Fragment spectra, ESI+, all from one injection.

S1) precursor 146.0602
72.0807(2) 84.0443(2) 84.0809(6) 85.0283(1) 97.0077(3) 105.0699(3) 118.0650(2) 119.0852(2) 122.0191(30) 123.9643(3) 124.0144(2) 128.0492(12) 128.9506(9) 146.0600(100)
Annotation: Ion formula C9H8NO+; adduct and structure open. Observed at 139 s.

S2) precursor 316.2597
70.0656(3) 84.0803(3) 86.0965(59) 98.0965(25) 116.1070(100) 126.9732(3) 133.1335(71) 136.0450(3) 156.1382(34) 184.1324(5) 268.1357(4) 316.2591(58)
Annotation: Formula candidates: C16H34N3O3+ (score 0.70, explains 88%). The first would be C16H33N3O3 as [M+H]+. Assuming C16H34N3O3+: assigned ions: 184.1324 C10H18NO2+, 156.1382 C9H18NO+, 133.1335 C6H17N2O+, 116.1070 C6H14NO+, 98.0965 C6H12N+, 86.0965 C5H12N+. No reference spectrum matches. Observed at 140 s.

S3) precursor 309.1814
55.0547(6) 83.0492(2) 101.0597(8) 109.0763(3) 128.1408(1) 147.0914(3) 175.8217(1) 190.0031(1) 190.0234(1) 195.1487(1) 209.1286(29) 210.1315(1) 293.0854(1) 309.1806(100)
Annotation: Best ion formula, uncertain: C16H25N2O4+. (p = 0.58). Observed at 142 s.
Assigned peaks: m/z 55.0547 C4H7+; m/z 83.0492 C5H7O+; m/z 101.0597 C5H9O2+; m/z 109.0763 C6H9N2+; m/z 147.0914 C9H11N2+ (loss of C7H14O4); m/z 209.1286 C11H17N2O2+ (loss of C5H8O2); m/z 309.1806 precursor

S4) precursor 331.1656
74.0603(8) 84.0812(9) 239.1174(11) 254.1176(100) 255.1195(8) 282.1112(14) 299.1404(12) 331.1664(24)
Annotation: Best ion formula, uncertain: C18H23N2O4+. (p = 0.62). Observed at 144 s.
Assigned peaks: m/z 74.0603 C3H8NO+; m/z 84.0812 C5H10N+; m/z 239.1174 C15H15N2O+ (loss of C3H8O3); m/z 254.1176 C16H16NO2+ (loss of C2H7NO2); m/z 282.1112 C17H16NO3+ (loss of CH7NO); m/z 299.1404 C17H19N2O3+ (loss of CH4O); m/z 331.1664 precursor

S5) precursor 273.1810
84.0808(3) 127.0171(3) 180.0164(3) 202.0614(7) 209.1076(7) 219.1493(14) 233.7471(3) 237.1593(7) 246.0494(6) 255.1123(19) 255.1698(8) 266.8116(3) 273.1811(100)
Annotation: Best ion formula, uncertain: C13H25N2O4+. Observed at 145 s.

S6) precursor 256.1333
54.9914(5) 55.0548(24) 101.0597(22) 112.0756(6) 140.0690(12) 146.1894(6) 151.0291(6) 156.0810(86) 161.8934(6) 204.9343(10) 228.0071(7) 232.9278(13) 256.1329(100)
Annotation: Best ion formula, uncertain: C16H18NO2+. A better scan would help confirm this. (p = 0.75). Observed at 149 s.
Assigned peaks: m/z 55.0548 C4H7+; m/z 101.0597 C5H9O2+ (loss of C11H9N); m/z 112.0756 C6H10NO+ (loss of C10H8O); m/z 156.0810 C11H10N+ (loss of C5H8O2); m/z 256.1329 precursor

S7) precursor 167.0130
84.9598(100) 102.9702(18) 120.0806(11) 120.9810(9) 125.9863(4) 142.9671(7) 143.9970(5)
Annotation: Probably not a sample metabolite as such: calcium adduct ion, CaC5H7N2O2+. (p = 0.86). Observed at 151 s.

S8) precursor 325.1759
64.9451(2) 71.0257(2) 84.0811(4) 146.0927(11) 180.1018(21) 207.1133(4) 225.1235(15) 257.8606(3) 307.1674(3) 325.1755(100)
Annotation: Best ion formula, uncertain: C16H25N2O5+. A better scan would help confirm this. (p = 0.76). Observed at 152 s.
Assigned peaks: m/z 84.0811 C5H10N+; m/z 180.1018 C10H14NO2+ (loss of C6H11NO3); m/z 207.1133 C11H15N2O2+ (loss of C5H10O3); m/z 225.1235 C11H17N2O3+ (loss of C5H8O2); m/z 325.1755 precursor

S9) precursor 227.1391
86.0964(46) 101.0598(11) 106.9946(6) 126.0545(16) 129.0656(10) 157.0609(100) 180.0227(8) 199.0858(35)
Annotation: Likely pentobarbital, CCCC(C)C1(CC)C(=O)NC(=O)NC1=O (C11H18N2O3, [M+H]+). (p = 0.72). Observed at 152 s.
Assigned peaks: m/z 86.0964 C5H12N+ (loss of C6H7NO3); m/z 101.0598 C5H9O2+ (loss of C6H10N2O); m/z 126.0545 C6H8NO2+ (loss of C5H11NO); m/z 129.0656 C5H9N2O2+ (loss of C6H10O); m/z 157.0609 C6H9N2O3+ (*C1(CC)C(=O)NC(=O)NC1=O)
Structure candidates for C11H18N2O3 [M+H]+, most likely first: 0.72 pentobarbital, CCCC(C)C1(CC)C(=O)NC(=O)NC1=O; 0.05 5-ethyl-5-pentan-3-yl-1,3-diazinane-2,4,6-trione, CCC(CC)C1(CC)C(=O)NC(=O)NC1=O; 0.23 none of these

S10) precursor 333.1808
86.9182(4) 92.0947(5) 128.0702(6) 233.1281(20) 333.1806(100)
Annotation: Likely formula C18H24N2O4 ([M+H]+, ion C18H25N2O4+). (p = 0.84). Observed at 152 s.
Assigned peaks: m/z 128.0702 C6H10NO2+; m/z 233.1281 C13H17N2O2+ (loss of C5H8O2); m/z 333.1806 precursor

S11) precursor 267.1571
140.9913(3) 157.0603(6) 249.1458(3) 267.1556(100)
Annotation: Best ion formula, uncertain: C13H24NaO4+. A better scan would help confirm this. Observed at 152 s.

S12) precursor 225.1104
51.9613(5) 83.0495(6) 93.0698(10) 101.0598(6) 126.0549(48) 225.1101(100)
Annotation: Small ions: 101.0598 C5H9O2+, 93.0698 C7H9+, 83.0495 C5H7O+. No formula scored well. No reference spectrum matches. Observed at 154 s.

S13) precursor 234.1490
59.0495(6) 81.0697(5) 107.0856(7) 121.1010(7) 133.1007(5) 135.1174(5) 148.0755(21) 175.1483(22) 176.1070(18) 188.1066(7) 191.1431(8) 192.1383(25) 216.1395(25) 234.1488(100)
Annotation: Best ion formula, uncertain: C14H20NO2+. (p = 0.82). Observed at 154 s.
Assigned peaks: m/z 59.0495 C3H7O+ (loss of C11H13NO); m/z 81.0697 C6H9+ (loss of C8H11NO2); m/z 107.0856 C8H11+ (loss of C6H9NO2); m/z 121.1010 C9H13+ (loss of C5H7NO2); m/z 133.1007 C10H13+ (loss of C4H7NO2); m/z 135.1174 C10H15+ (loss of C4H5NO2); m/z 148.0755 C9H10NO+ (loss of C5H10O); m/z 175.1483 C13H19+ (loss of CHNO2); m/z 176.1070 C11H14NO+ (loss of C3H6O); m/z 188.1066 C12H14NO+ (loss of C2H6O); m/z 191.1431 C13H19O+ (loss of HNCO); m/z 192.1383 C12H18NO+ (loss of C2H2O); m/z 234.1488 precursor

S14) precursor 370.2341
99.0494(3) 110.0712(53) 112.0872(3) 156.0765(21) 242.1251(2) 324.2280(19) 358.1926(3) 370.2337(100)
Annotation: Best ion formula, uncertain: C18H32N3O5+. (p = 0.84). Observed at 154 s.
Assigned peaks: m/z 110.0712 C5H8N3+; m/z 112.0872 C5H10N3+; m/z 156.0765 C6H10N3O2+; m/z 324.2280 C17H30N3O3+ (loss of CH2O2); m/z 370.2337 precursor

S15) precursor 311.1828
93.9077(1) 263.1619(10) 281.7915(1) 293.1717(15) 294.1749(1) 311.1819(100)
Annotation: Likely formula C15H28O5 ([M+Na]+, ion C15H28NaO5+). (p = 0.88). Observed at 155 s.
Assigned peaks: m/z 263.1619 C14H24NaO3+ (loss of CH4O2); m/z 293.1717 C15H26NaO4+ (loss of H2O); m/z 311.1819 precursor

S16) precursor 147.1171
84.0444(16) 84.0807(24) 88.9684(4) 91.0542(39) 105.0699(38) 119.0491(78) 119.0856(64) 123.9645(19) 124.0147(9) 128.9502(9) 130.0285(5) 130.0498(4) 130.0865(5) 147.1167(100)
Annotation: Precursor loses C2H4 to 119.0856, C3H6 to 105.0699, C4H8 to 91.0542. Small ions: 119.0856 C9H11+, 105.0699 C8H9+, 91.0542 C7H7+. No formula scored well. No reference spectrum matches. Observed at 157 s.

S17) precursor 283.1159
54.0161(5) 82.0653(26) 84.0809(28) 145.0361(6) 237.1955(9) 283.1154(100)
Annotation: Small ions: 84.0809 C5H10N+, 82.0653 C5H8N+. No formula scored well. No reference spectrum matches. Observed at 158 s.

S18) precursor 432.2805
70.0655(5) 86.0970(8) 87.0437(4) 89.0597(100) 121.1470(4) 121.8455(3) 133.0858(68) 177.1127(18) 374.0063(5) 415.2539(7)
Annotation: Likely Nonaethylene glycol, OCCOCCOCCOCCOCCOCCOCCOCCOCCO (C18H38O10, [M+NH4]+). (p = 0.87). Observed at 158 s.
Assigned peaks: m/z 89.0597 C4H9O2+ (*CCOCCO); m/z 133.0858 C6H13O3+ (*CCOCCOCCO); m/z 177.1127 C8H17O4+ (*CCOCCOCCOCCO); m/z 415.2539 C18H39O10+ (loss of NH3)
Structure candidates for C18H38O10 [M+NH4]+, most likely first: 0.87 Nonaethylene glycol, OCCOCCOCCOCCOCCOCCOCCOCCOCCO; 0.13 none of these

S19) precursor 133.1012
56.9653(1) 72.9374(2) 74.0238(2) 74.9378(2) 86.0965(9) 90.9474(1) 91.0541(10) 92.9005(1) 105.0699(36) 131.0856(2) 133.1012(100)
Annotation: Precursor loses C2H4 to 105.0699, C3H6 to 91.0541. Small ions: 131.0856 C10H11+, 105.0699 C8H9+, 91.0541 C7H7+. No formula scored well. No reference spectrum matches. Observed at 158 s.

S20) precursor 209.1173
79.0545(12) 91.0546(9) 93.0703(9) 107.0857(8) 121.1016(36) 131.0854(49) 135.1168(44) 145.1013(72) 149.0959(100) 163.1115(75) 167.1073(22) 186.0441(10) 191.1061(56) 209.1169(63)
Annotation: Tentatively 12-hydroxyjasmonic acid, O=C(O)CC1CCC(=O)C1CC=CCCO or a related isomer (C12H18O4, [M+H-H2O]+). (p = 0.62). Observed at 161 s.
Assigned peaks: m/z 79.0545 C6H7+ (loss of C6H10O3); m/z 91.0546 C7H7+ (loss of C5H10O3); m/z 93.0703 C7H9+ (loss of C5H8O3); m/z 107.0857 C8H11+ (loss of C4H6O3); m/z 121.1016 C9H13+ (loss of C3H4O3); m/z 131.0854 C10H11+ (loss of C2H6O3); m/z 135.1168 C10H15+ (loss of C2H2O3); m/z 145.1013 C11H13+ (loss of CH2O2 + H2O); m/z 149.0959 C10H13O+ (loss of C2H4O2); m/z 163.1115 C11H15O+ (loss of CH2O2); m/z 167.1073 C10H15O2+ (loss of C2H2O); m/z 191.1061 C12H15O2+ (loss of H2O); m/z 209.1169 precursor
Structure candidates for C12H18O4 [M+H-H2O]+, most likely first: 0.22 12-hydroxyjasmonic acid, O=C(O)CC1CCC(=O)C1CC=CCCO; 0.06 4'-hydroxyjasmonic acid, CC(O)C=CCC1C(=O)CCC1CC(=O)O; 0.72 none of these

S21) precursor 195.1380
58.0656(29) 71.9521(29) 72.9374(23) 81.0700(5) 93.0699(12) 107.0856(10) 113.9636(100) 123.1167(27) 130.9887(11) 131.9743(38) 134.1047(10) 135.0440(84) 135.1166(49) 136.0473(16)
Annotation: Likely formula C12H18O2 ([M+H]+, ion C12H19O2+). Some main peaks are unassigned, so the spectrum may be mixed. Observed at 162 s.

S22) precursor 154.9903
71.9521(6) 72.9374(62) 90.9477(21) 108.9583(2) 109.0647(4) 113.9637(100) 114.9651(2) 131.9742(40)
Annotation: Likely inorganic or metal-containing ion. (p = 0.80). Observed at 162 s.

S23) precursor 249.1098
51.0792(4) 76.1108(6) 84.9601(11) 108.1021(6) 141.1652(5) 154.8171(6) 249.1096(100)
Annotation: Ion formula C12H18NaO4+; adduct and structure open. Another ion of the same compound would help confirm this. Observed at 163 s.

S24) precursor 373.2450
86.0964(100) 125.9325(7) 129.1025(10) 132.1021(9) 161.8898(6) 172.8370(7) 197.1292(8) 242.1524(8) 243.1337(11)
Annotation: Tentatively Leu-Gln-Ile, CCC(C)C(NC(=O)C(CCC(N)=O)NC(=O)C(N)CC(C)C)C(=O)O or a related isomer (C17H32N4O5, [M+H]+). (p = 0.50). Observed at 163 s.
Assigned peaks: m/z 86.0964 C5H12N+; m/z 129.1025 C6H13N2O+; m/z 132.1021 C6H14NO2+; m/z 197.1292 C10H17N2O2+ (loss of C7H16N2O3); m/z 243.1337 C11H19N2O4+ (loss of C6H14N2O)

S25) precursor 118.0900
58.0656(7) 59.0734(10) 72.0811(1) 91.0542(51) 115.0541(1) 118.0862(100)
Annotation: No formula scored well. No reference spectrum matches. Observed at 164 s.

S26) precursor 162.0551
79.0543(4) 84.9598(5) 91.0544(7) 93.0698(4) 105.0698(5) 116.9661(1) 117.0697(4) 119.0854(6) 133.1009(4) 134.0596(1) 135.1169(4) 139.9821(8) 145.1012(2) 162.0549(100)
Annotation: Best ion formula, uncertain: C9H8NO2+. A better scan would help confirm this. Observed at 167 s.

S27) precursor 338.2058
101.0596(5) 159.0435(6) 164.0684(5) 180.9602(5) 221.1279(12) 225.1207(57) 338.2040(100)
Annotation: Likely formula C15H29N3O4 ([M+Na]+, ion C15H29N3NaO4+). A better scan would help confirm this. (p = 0.83). Observed at 167 s.
Assigned peaks: m/z 101.0596 C5H9O2+; m/z 159.0435 C10H7O2+ (loss of C5H22N3NaO2); m/z 164.0684 C7H11NNaO2+ (loss of C8H18N2O2); m/z 221.1279 C12H17N2O2+ (loss of C3H12NNaO2); m/z 225.1207 C9H18N2NaO3+ (loss of C6H11NO); m/z 338.2040 precursor

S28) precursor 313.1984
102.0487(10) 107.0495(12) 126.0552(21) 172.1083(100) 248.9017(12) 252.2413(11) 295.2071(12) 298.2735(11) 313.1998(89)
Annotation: Small ions: 107.0495 C7H7O+. No formula scored well. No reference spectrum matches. Observed at 167 s.

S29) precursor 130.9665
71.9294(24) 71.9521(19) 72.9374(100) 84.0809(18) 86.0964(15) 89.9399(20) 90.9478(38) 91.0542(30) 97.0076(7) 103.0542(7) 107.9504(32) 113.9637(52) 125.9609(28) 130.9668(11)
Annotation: Likely inorganic or metal-containing ion. (p = 0.80). Observed at 168 s.

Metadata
Organism: Rattus
Acquired on: Q Exactive
Preparation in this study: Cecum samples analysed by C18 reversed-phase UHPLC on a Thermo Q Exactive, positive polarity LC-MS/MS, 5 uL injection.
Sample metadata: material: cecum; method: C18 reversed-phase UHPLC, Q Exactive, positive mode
Study: SEED - Rat Cecum
Tags: SEED, CMI, rat, cecum
